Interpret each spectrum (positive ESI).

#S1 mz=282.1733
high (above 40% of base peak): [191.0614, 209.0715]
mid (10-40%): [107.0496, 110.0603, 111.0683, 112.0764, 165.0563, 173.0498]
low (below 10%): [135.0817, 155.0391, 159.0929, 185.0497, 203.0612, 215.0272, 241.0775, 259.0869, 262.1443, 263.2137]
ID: Candidate ion formulas, none certain: C12H28NO4S+, score 0.34. Elutes at 233 s.

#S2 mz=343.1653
high (above 40% of base peak): [343.1668 [precursor]]
mid (10-40%): [105.0341 [C7H5O+], 163.0764 [C10H11O2+], 315.1712 [C18H23N2O3+]]
low (below 10%): [93.0703 [C7H9+], 109.1015 [C8H13+], 125.0591 [C7H9O2+], 130.0672, 137.0605 [C8H9O2+], 145.1024 [C11H13+], 168.1037, 207.0355, 225.0465, 259.0869 [C17H11N2O+], 323.0750, 323.2357, 341.1962, 341.2407]
ID: Ion C19H23N2O4+, likely [M+H]+ of C19H22N2O4; structure open. Elutes at 236 s.

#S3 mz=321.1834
high (above 40% of base peak): [108.0813 [C7H10N+], 136.0764 [C8H10NO+], 150.0926 [C9H12NO+], 168.1032 [C9H14NO2+]]
mid (10-40%): [83.0864 [C6H11+], 126.0920 [C7H12NO+], 178.0874 [C10H12NO2+], 196.0983 [C10H14NO3+]]
low (below 10%): [109.0849, 134.0964 [C9H12N+], 137.0798, 151.0953, 169.1060, 233.1673, 259.0878, 261.1624, 275.1781, 319.1542]
ID: Ion C17H25N2O4+, likely [M+H]+ of C17H24N2O4; structure open. A better scan would help confirm this. Elutes at 236 s.

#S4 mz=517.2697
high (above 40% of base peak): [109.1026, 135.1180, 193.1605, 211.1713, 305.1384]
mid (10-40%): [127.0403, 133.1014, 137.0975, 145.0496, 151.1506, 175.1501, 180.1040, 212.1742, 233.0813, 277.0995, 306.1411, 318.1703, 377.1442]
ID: Tentative composition C25H41O11+. Elutes at 237 s.

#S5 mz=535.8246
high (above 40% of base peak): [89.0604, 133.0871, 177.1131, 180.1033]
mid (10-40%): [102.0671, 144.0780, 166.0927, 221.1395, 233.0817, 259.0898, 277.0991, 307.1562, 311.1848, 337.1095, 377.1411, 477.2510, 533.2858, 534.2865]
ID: Low-mass fragments fit 89.0604 C4H9O2+. Often a marker: 89.0604 (polyethylene glycol unit); isomers are possible. Elutes at 237 s.

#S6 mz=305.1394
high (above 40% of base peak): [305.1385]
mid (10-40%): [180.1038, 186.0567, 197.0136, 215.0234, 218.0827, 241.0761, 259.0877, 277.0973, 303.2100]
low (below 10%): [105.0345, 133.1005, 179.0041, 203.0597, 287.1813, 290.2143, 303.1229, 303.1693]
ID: Candidate ion formulas, none certain: C17H22ClN2O+, score 0.08. Elutes at 238 s.

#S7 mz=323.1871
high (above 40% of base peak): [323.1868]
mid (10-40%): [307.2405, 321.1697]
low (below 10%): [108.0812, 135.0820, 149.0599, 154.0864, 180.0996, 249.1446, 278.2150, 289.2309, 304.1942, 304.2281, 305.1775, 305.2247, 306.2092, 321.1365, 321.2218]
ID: Losses from the precursor: H2O to 305.1775. Low-mass fragments fit 108.0812 C7H10N+. Elutes at 245 s.

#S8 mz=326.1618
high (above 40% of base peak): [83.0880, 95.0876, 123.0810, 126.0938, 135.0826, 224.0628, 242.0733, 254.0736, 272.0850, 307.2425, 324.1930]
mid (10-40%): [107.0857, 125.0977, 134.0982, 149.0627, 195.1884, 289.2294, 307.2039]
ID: Losses from the precursor: C8H13NO5 to 123.0810. Low-mass fragments fit 107.0857 C8H11+. Elutes at 247 s.

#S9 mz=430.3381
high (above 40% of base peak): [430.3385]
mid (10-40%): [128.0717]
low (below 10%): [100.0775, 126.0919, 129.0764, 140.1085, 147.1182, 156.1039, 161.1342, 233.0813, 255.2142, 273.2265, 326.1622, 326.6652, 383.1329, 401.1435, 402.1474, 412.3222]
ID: Low-mass fragments fit 128.0717 C6H10NO2+. Elutes at 247 s.

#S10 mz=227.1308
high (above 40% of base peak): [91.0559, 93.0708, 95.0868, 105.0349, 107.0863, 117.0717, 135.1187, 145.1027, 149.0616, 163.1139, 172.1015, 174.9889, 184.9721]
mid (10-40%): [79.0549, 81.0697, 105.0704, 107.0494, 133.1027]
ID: Ion formula C12H19O4+; adduct and structure open. A better scan would help confirm this. Much of the strong signal is not assigned to this ion. Elutes at 249 s.

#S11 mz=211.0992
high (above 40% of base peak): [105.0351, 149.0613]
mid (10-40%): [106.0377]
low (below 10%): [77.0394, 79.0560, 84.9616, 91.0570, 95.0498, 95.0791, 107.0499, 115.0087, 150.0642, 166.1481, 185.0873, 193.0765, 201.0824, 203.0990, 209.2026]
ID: Tentative composition C11H15O4+. A better scan would help confirm this. Much of the strong signal is not assigned to this ion. Elutes at 250 s.

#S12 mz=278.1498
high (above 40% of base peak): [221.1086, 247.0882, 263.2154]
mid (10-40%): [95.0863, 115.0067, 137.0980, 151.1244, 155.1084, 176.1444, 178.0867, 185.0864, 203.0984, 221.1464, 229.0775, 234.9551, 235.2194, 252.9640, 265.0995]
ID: Low-mass fragments fit 95.0863 C7H11+. Elutes at 254 s.

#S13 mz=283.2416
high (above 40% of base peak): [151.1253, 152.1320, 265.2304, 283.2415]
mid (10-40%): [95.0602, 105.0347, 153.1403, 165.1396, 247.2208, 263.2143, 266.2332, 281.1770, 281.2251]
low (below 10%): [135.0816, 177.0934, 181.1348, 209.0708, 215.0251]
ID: Losses from the precursor: H2O to 265.2304, 2 H2O to 247.2208. Low-mass fragments fit 165.1396 C10H17N2+. Elutes at 256 s.

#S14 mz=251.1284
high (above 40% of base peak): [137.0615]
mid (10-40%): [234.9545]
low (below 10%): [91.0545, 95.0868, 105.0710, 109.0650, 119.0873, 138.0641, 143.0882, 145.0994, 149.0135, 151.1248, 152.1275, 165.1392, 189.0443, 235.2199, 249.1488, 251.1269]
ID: Tentative composition C14H19O4+. A better scan would help confirm this. Much of the strong signal is not assigned to this ion. Elutes at 258 s.

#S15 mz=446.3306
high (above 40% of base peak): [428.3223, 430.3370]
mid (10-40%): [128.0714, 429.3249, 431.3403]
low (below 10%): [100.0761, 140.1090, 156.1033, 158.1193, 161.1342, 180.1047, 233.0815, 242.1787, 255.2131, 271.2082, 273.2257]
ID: Ion formula C27H44NO4+; adduct and structure open. A better scan would help confirm this. Elutes at 259 s.

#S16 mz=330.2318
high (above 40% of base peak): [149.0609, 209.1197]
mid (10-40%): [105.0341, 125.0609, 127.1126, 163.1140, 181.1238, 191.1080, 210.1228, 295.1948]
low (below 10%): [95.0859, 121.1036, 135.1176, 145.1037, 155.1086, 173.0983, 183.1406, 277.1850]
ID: Tentative composition C17H32NO5+. A better scan would help confirm this. Elutes at 260 s.

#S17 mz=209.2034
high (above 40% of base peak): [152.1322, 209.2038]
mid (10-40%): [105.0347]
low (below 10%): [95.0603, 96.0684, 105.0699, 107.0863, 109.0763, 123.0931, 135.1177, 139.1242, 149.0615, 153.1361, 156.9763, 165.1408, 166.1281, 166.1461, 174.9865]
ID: Low-mass fragments fit 139.1242 C8H15N2+, 109.0763 C6H9N2+. Elutes at 261 s.

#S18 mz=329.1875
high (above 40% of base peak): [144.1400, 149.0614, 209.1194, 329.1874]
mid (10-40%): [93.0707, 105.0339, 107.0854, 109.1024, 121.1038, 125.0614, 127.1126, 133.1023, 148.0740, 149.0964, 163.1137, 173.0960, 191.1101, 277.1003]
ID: Low-mass fragments fit 109.1024 C8H13+, 93.0707 C7H9+. Elutes at 262 s.

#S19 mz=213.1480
high (above 40% of base peak): [105.0347 [C7H5O+], 149.0614]
mid (10-40%): [95.0499 [C6H7O+]]
low (below 10%): [77.0393 [C6H5+], 79.0565, 84.9606, 91.0548, 93.0707 [C7H9+], 95.0875, 106.0398, 107.0851 [C8H11+], 131.0023, 133.1039, 135.1171 [C10H15+], 149.0144, 150.0650, 189.0410, 203.0598]
ID: Tentative composition C12H21O3+. A better scan would help confirm this. Elutes at 265 s.

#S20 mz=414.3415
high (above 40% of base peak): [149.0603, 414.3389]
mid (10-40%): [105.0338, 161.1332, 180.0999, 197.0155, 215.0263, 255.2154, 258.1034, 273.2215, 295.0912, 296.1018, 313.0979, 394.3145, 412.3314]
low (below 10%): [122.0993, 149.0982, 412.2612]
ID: No annotation. Elutes at 270 s.

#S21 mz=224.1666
high (above 40% of base peak): [134.0971 [C9H12N+]]
mid (10-40%): [117.0703 [C9H9+], 146.0983]
low (below 10%): [91.0545 [C7H7+], 93.0706 [C7H9+], 105.0413, 107.0866 [C8H11+], 108.0826, 118.0665, 119.0747, 120.0817 [C8H10N+], 121.0894, 125.0966, 132.0812, 135.1003, 145.0891, 188.1446 [C13H18N+], 206.1562]
ID: Ion C13H22NO2+, likely [M+H]+ of C13H21NO2; structure open. A better scan would help confirm this. Elutes at 271 s.

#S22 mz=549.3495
high (above 40% of base peak): [299.1787 [C23H23+], 300.1862]
mid (10-40%): [301.1899, 424.2646 [C30H34NO+], 425.2714, 549.3504]
low (below 10%): [261.1125, 302.1944, 426.2775]
ID: Tentative composition C32H45N4O4+. A better scan would help confirm this. Elutes at 274 s.

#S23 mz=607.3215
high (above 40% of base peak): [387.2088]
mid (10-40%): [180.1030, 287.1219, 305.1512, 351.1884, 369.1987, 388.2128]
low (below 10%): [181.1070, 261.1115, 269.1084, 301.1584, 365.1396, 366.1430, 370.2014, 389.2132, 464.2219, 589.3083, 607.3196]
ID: Candidate ion formulas, none certain: C31H47N2O10+, score 0.17. Elutes at 279 s.

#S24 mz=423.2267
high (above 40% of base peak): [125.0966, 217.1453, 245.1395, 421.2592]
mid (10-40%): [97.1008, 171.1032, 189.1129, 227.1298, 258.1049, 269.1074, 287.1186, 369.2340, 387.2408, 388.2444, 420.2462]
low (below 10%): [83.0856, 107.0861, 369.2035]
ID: Low-mass fragments fit 107.0861 C8H11+, 97.1008 C7H13+, 83.0856 C6H11+. Elutes at 280 s.

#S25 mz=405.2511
high (above 40% of base peak): [97.1010 [C7H13+], 125.0968 [C8H13O+], 189.1130 [C9H17O4+], 227.1283 [C12H19O4+], 245.1412, 403.2108, 403.2482]
mid (10-40%): [83.0865 [C6H11+], 107.0856 [C8H11+], 109.1009 [C8H13+], 135.0831, 171.1030, 217.1458, 247.0882, 279.2346, 369.1948, 387.2394 [C20H35O7+], 403.2986]
ID: Tentative composition C20H37O8+. Elutes at 283 s.

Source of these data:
Sample origin: Homo sapiens
MS platform: impact
Study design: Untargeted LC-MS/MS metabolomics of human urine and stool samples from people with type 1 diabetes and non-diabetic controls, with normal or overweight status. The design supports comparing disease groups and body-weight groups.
Run details: material: Stool; method: C18 RP-UHPLC, positive mode, Bruker Maxis Impact
Dataset: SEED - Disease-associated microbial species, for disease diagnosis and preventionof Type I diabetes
